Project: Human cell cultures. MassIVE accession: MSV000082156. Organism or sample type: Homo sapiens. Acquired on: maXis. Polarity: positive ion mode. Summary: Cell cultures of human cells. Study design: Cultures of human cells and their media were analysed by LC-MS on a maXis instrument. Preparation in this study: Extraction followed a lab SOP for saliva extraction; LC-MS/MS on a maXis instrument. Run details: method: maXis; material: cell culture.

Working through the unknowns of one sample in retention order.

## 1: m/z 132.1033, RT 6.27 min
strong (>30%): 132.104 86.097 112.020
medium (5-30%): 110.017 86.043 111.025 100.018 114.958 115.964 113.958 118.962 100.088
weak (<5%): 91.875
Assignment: Neutral losses: CH2O2 to 86.097. No confident formula. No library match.

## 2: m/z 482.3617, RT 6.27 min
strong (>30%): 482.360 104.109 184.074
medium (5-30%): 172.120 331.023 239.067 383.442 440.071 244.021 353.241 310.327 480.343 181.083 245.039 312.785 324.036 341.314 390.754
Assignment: The ion is C24H53NO6P+. This scan alone may not settle the call.

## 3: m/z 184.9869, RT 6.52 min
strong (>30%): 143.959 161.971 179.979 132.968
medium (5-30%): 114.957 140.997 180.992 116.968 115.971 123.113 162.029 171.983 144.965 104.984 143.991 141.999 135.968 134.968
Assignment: Reads as inorganic or metal-containing ion. Estimated probability 0.80.
